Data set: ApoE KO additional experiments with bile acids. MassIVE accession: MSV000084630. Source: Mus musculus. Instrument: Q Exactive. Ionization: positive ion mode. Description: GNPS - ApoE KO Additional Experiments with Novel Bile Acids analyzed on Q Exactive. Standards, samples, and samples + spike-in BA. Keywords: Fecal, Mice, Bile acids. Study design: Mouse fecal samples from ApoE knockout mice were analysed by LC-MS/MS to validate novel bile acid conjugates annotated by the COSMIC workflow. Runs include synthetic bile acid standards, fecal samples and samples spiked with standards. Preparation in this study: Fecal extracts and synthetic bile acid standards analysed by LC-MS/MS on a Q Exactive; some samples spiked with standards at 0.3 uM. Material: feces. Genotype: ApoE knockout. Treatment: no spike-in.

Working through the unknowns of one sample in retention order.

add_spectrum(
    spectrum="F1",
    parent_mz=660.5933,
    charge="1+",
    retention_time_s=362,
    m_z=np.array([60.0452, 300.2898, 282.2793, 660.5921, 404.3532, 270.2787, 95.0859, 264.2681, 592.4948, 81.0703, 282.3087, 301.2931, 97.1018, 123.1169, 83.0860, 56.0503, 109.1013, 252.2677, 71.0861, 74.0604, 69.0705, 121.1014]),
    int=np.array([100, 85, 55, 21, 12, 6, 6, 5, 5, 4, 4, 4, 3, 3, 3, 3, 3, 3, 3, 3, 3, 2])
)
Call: Probably Cer 42:4;O3, C42H77NO4, as [M+H]+. (p = 0.80).
Peaks:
- 660.5921 C42H78NO4+ precursor
- 404.3532 C26H46NO2+
- 300.2898 C18H38NO2+
- 282.2793 C18H36NO+
- 270.2787 C17H36NO+
- 264.2681 C18H34N+
- 95.0859 C7H11+
- 81.0703 C6H9+
- 60.0452 C2H6NO+

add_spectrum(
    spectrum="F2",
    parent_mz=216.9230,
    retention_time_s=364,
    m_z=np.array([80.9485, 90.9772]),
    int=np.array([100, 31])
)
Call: Reads as salt cluster ion (C2H2O4ClNa4+). (p = 0.97)

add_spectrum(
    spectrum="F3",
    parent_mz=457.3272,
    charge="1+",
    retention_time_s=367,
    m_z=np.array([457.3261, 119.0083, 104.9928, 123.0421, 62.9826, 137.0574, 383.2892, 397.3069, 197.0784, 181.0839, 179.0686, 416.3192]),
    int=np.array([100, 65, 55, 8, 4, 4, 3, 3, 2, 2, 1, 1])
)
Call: Tentative formulas, best first: C24H45N2O6+ 0.23. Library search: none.

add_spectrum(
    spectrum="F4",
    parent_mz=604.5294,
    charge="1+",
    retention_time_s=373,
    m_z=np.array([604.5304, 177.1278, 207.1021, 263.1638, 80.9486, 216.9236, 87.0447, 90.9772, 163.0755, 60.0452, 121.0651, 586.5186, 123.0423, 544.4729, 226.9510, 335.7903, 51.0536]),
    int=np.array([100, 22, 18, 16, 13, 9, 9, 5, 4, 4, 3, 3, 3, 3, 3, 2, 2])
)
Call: Best ion formula, uncertain: C38H70NO4+. (p = 0.56).
Peaks:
- 604.5304 C38H70NO4+ precursor
- 586.5186 C38H68NO3+ (H2O lost)
- 544.4729 C35H62NO3+ (C3H8O lost)
- 263.1638 C16H23O3+
- 207.1021 C12H15O3+
- 177.1278 C12H17O+
- 163.0755 C10H11O2+
- 121.0651 C8H9O+
- 87.0447 C4H7O2+

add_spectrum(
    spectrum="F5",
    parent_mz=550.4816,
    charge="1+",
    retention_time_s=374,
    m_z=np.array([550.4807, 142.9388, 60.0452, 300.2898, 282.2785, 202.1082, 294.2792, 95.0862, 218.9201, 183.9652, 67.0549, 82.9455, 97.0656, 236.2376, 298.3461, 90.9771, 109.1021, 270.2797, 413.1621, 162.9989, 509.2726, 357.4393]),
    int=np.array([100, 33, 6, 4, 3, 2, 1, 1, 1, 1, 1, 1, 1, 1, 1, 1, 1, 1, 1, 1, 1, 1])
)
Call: Composition C32H65NNaO4+; not identified further. Another ion of the same compound would help confirm this.

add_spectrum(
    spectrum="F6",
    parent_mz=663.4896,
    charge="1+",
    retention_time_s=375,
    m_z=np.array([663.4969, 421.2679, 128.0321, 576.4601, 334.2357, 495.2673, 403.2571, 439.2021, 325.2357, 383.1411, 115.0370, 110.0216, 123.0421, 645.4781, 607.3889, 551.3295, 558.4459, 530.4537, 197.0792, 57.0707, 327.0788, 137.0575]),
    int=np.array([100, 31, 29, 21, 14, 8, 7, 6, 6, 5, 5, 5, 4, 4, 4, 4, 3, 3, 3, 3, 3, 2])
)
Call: Mass differences fit H2O to 645.4781. Tentative formulas, best first: C36H68N2NaO7+ 0.14. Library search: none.

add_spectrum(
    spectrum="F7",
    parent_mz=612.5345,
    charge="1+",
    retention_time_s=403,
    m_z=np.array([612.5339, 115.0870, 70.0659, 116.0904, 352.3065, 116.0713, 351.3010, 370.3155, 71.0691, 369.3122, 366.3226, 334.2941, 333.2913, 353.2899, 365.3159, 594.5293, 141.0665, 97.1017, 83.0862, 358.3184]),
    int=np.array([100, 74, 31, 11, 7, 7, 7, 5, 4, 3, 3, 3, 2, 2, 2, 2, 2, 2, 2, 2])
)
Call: Small ions: 116.0713 C5H10NO2+, 115.0870 C5H11N2O+, 70.0659 C4H8N+. Often a marker: 70.0659 (proline immonium); isomers are possible. No confident formula. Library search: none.

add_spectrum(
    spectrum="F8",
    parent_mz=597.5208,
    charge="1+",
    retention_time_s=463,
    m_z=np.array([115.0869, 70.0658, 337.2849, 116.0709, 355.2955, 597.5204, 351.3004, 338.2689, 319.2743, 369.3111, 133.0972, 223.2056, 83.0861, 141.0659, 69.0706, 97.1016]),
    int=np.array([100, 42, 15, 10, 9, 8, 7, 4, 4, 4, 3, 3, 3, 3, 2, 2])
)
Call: Ion C35H69N2O5+, likely [M+H]+ of C35H68N2O5; structure open. Class: Carboxylic acids and derivatives. (p = 1.00).
Peaks:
- 597.5204 C35H69N2O5+ precursor
- 355.2955 C20H39N2O3+
- 351.3004 C21H39N2O2+
- 338.2689 C20H36NO3+
- 337.2849 C20H37N2O2+
- 319.2743 C20H35N2O+
- 116.0709 C5H10NO2+
- 115.0869 C5H11N2O+
- 70.0658 C4H8N+
Candidates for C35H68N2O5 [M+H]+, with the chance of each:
- CCCCCCCCCCCCC(CC(=O)NC(CCCN)C(=O)O)OC(=O)CCCCCCCCCCCC(C)C (in silico) 0.10
- CC(C)CCCCCCCCCCCC(=O)OC(CCCCCCCCCC(C)C)CC(=O)NC(CCCN)C(=O)O (in silico) 0.05
- CCCCCCCCCCCCCCC(=O)OC(CCCCCCC)CCCCCCC(=O)NC(CCCN)C(=O)O 0.03
- 5-amino-2-(9-undecanoyloxynonadecanoylamino)pentanoic acid, CCCCCCCCCCC(=O)OC(CCCCCCCCCC)CCCCCCCC(=O)NC(CCCN)C(=O)O 0.03
- not listed 0.79

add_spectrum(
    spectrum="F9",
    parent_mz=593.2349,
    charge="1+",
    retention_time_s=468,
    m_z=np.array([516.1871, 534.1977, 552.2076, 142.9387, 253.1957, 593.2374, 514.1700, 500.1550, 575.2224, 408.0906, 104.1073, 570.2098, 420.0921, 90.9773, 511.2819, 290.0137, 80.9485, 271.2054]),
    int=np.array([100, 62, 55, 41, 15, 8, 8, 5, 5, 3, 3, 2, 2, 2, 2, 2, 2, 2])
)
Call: Tentative formulas, best first: C28H37N2O12+ 0.75. Top candidate: [M+H]+ of C28H36N2O12. If C28H37N2O12+: fragment formulas: 575.2224 C28H35N2O11+, 552.2076 C26H34NO12+, 534.1977 C26H32NO11+, 516.1871 C26H30NO10+, 514.1700 C26H28NO10+, 500.1550 C25H26NO10+, 253.1957 C19H25+. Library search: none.
